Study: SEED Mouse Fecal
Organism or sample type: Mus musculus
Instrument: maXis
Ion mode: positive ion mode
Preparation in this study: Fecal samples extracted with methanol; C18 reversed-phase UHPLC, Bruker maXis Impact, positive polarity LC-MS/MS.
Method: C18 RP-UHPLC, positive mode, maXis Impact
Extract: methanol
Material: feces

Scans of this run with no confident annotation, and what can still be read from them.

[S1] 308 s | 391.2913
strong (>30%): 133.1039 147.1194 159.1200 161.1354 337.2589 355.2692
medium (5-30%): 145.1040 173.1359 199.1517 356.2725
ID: Tentative formulas, best first: C21H43O4S+ (96% of fragment height). Neutral losses: 2 H2O to 355.2692, 3 H2O to 337.2589.

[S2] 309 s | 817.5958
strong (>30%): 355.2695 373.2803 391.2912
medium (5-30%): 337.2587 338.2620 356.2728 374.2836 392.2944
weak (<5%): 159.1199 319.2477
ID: Ion formula probably C48H81O10+. A better scan would help confirm this. Much of the strong signal is not assigned to this ion.

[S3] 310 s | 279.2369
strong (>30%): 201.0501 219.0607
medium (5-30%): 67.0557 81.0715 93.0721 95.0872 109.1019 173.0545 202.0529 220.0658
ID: Ion formula C18H31O2+; adduct and structure open. Much of the strong signal is not assigned to this ion.

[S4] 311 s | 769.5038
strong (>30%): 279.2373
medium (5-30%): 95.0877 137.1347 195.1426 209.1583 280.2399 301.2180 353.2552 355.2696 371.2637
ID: Small ions: 137.1347 C10H17+, 95.0877 C7H11+.

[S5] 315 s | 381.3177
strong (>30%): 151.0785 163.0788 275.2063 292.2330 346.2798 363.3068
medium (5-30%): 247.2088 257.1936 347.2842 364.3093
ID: Ion formula probably C22H41N2O3+.

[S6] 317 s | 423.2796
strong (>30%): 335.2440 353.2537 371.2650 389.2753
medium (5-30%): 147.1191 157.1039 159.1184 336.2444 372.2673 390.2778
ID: C24H39O6+; most likely C24H38O6 as [M+H]+. No structure assigned. Much of the strong signal is not assigned to this ion.

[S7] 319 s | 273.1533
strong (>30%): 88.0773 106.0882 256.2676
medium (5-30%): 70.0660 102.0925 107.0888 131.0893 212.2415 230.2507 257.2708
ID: Ion formula probably C17H21O3+. A better scan would help confirm this. Much of the strong signal is not assigned to this ion.

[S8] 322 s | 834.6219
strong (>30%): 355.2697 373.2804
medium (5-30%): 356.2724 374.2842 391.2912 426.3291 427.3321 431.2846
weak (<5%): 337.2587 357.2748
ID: Tentatively cholic acid, CC(CCC(=O)O)C1CCC2C3C(O)CC4CC(O)CCC4(C)C3CC(O)C12C or a related isomer (C24H40O5, [2M+NH4]+). Another ion of the same compound would help confirm this. (p = 0.58)

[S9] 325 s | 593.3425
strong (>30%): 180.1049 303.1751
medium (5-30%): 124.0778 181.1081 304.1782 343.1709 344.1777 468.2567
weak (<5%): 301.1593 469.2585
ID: Ion formula probably C33H45N4O6+. A better scan would help confirm this.

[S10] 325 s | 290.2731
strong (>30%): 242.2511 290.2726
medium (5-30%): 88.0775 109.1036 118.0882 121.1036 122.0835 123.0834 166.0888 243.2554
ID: Peaks explained: 242.2511 C15H32NO+, 122.0835 C4H12NO3+, 121.1036 C9H13+, 118.0882 C5H12NO2+, 109.1036 C8H13+, 88.0775 C4H10NO+. Ion formula probably C16H36NO3+. (p = 0.50).
Structure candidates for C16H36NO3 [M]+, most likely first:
  dodecyl-hydroxy-bis(2-hydroxyethyl)azanium, CCCCCCCCCCCC[N+](O)(CCO)CCO 43%
  other 57%

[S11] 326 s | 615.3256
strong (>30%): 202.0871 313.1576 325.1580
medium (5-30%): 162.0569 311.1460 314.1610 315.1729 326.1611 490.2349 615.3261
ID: Tentatively Urobilinogen, CCC1=C(C)C(Cc2[nH]c(Cc3[nH]c(CC4NC(=O)C(C)=C4CC)c(C)c3CCC(=O)O)c(CCC(=O)O)c2C)NC1=O (C33H44N4O6, [M+Na]+). Class: Tetrapyrroles and derivatives. (p = 0.55).
Structure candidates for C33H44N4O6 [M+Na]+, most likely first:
  Urobilinogen, CCC1=C(C)C(Cc2[nH]c(Cc3[nH]c(CC4NC(=O)C(C)=C4CC)c(C)c3CCC(=O)O)c(CCC(=O)O)c2C)NC1=O 55%
  CCC1=C(C)C(Cc2[nH]c(Cc3[nH]c(CC4NC(=O)C(CC)=C4C)c(C)c3CCC(=O)O)c(CCC(=O)O)c2C)NC1=O 16%
  other 29%

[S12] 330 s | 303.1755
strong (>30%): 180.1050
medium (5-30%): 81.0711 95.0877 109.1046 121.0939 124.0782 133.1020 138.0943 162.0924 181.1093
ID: Ion formula probably C17H23N2O3+. A better scan would help confirm this. Much of the strong signal is not assigned to this ion.

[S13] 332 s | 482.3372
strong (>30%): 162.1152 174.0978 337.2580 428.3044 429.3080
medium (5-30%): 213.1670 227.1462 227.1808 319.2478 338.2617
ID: Tentatively CSCCNC(=O)CCC(C)C1CCC2C3C(O)CC4CC(O)CCC4(C)C3CC(O)C12C (C27H47NO4S, [M+H]+). Class: Steroids and steroid derivatives. (p = 0.52).
Structure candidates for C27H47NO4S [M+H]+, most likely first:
  CSCCNC(=O)CCC(C)C1CCC2C3C(O)CC4CC(O)CCC4(C)C3CC(O)C12C 52%
  CSCCNC(=O)CCC(C)C1CCC2C3C(O)C(O)C4CC(O)CCC4(C)C3CCC12C 9%
  other 39%

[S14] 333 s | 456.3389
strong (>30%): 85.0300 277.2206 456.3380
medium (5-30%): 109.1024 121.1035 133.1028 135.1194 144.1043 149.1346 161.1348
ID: Tentatively the lipid CAR 18:2;O2 (C25H45NO6, [M+H]+). A better scan would help confirm this. (p = 0.54)

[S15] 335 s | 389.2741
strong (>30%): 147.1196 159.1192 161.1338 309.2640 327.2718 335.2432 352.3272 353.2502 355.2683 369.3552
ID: Ion formula C24H37O4+; adduct and structure open. Class: Steroids and steroid derivatives. A better scan would help confirm this. (p = 0.90)

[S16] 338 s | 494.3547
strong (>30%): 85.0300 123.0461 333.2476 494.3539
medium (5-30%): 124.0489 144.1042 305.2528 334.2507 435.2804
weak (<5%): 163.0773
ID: Ion formula probably C28H48NO6+. A better scan would help confirm this. (p = 0.74)

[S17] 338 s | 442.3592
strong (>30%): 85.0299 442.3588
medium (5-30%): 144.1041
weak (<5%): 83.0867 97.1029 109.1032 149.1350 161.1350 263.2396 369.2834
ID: Tentatively the lipid CAR 18:1;O (C25H47NO5, [M+H]+). A better scan would help confirm this. (p = 0.69)

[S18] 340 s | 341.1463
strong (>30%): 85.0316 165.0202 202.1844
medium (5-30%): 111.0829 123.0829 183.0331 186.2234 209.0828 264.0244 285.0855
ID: Neutral losses: C4H8 to 285.0855. Small ions: 123.0829 C8H11O+.

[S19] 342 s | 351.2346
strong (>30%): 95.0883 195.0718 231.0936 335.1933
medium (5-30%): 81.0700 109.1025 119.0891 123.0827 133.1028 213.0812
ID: Small ions: 123.0827 C8H11O+, 109.1025 C8H13+.

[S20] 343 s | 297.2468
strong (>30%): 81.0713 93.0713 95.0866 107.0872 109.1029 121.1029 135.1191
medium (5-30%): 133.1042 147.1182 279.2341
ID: Tentatively the lipid FA 18:2;O (C18H32O3, [M+H]+). (p = 0.55)

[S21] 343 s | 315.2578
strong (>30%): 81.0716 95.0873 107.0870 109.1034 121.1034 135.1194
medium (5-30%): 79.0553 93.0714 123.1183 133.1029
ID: C18H35O4+; most likely C18H34O4 as [M+H]+. No structure assigned. (p = 0.90).
Structure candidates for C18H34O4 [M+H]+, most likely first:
  18-hydroxy-(9,10)-epoxy-octadecanoate, O=C(O)CCCCCCCC1OC1CCCCCCCCO 11%
  other 89%

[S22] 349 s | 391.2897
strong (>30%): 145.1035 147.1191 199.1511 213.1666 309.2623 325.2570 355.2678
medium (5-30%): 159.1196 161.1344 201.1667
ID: Peaks explained: 355.2678 C24H35O2+, 325.2570 C23H33O+, 309.2623 C23H33+, 199.1511 C15H19+, 147.1191 C11H15+, 145.1035 C11H13+. Tentatively 12-Ketolithocholic acid, CC(CCC(=O)O)C1CCC2C3CCC4CC(O)CCC4(C)C3CC(=O)C12C (C24H38O4, [M+H]+). Class: Steroids and steroid derivatives. (p = 0.52).
Structure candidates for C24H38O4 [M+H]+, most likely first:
  12-Ketolithocholic acid, CC(CCC(=O)O)C1CCC2C3CCC4CC(O)CCC4(C)C3CC(=O)C12C 52%
  7beta-Hydroxy-12-oxo-5beta-cholan-24-oic Acid, CC(CCC(=O)O)C1CCC2C3C(O)CC4CCCCC4(C)C3CC(=O)C12C 4%
  other 44%

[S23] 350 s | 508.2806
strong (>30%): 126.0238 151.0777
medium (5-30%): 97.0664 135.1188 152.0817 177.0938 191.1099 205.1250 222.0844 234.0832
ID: Assigned ions: 191.1099 C9H19O2S+, 126.0238 C2H8NO3S+. C27H42NO6S+; most likely C27H41NO6S as [M+H]+. No structure assigned. Class: Prenol lipids. (p = 0.88).
Structure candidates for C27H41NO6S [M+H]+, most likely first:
  CC(=CCCC1(C)CCc2cc(O)c(C)c(C)c2O1)CCC=C(C)CCC(=O)NCCS(=O)(=O)O (in silico) 21%
  other 79%

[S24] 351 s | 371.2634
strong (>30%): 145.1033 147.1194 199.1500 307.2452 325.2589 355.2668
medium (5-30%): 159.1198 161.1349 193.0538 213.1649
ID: Ion formula C24H35O3+; adduct and structure open. Class: Steroids and steroid derivatives. A better scan would help confirm this. (p = 0.96)

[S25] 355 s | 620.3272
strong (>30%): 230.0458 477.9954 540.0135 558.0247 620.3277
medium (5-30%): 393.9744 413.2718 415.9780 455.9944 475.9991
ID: Ion formula probably C34H47NNaO8+. Another ion of the same compound would help confirm this. Much of the strong signal is not assigned to this ion.

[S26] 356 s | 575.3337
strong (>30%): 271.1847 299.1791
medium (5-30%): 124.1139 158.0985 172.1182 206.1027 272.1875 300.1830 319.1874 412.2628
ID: Small ions: 124.1139 C8H14N+.

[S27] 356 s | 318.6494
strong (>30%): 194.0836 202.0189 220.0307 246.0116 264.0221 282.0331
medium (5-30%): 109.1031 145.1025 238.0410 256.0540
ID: Small ions: 109.1031 C8H13+.

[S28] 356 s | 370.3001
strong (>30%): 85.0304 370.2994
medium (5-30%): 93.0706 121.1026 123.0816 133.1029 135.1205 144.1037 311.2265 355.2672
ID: Ion formula C21H40NO4+; adduct and structure open. Class: Fatty Acyls. A better scan would help confirm this. (p = 0.94)

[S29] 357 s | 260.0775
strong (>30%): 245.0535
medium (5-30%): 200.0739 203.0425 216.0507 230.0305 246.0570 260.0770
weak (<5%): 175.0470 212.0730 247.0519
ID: C14H14NO2S+; most likely C14H13NO2S as [M+H]+. No structure assigned. (p = 0.88)

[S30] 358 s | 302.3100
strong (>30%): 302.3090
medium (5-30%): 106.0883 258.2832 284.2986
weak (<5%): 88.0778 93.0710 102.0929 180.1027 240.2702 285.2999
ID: C18H40NO2+; most likely C18H39NO2 as [M+H]+. No structure assigned. A better scan would help confirm this. (p = 0.82).
Structure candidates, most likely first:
  2,2'-(Tetradecylimino)diethanol, CCCCCCCCCCCCCCN(CCO)CCO as [M+H]+ 24%
  stearic acid, CCCCCCCCCCCCCCCCCC(=O)O as [M+NH4]+ 3%
  other 73%

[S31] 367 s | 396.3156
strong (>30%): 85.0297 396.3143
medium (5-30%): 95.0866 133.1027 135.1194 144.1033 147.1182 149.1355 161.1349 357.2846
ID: Main product ions: 144.1033 C7H14NO2+, 85.0297 C4H5O2+. Ion formula probably C23H42NO4+. (p = 0.79)

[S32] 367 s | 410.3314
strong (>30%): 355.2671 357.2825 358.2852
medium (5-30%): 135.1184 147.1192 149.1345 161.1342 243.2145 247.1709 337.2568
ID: Likely Deoxycholic acid, CC(CCC(=O)O)C1CCC2C3CCC4CC(O)CCC4(C)C3CC(O)C12C or a close isomer (C24H40O4, [M+NH4]+). Class: Steroids and steroid derivatives. A better scan would help confirm this. (p = 0.84).
Structure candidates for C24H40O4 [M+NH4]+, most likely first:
  Deoxycholic acid, CC(CCC(=O)O)C1CCC2C3CCC4CC(O)CCC4(C)C3CC(O)C12C 13%
  Hyodeoxycholic acid, CC(CCC(=O)O)C1CCC2C3CC(O)C4CC(O)CCC4(C)C3CCC12C 10%
  ChenoDeoxyCholic acid, CC(CCC(=O)O)C1CCC2C3C(O)CC4CC(O)CCC4(C)C3CCC12C 7%
  CC1CCC2(C)C(C1)CC(O)C1C3CCC(C(C)CCC(=O)O)C3C(O)CC12 6%
  CC(CCC(=O)O)C1CCC2C3CCC4CC(O)CCC4(C)C3C(O)CC12C 4%
  other 60%

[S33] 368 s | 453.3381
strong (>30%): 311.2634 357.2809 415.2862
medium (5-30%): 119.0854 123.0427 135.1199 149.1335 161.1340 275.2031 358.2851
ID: Ion formula probably C30H45O3+. A better scan would help confirm this. (p = 0.78)

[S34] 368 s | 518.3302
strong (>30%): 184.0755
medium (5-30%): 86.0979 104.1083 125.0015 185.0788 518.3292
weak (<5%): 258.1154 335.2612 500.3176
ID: C26H49NO7P+; most likely C26H48NO7P as [M+H]+. No structure assigned. Class: Glycerophospholipids. (p = 0.90)
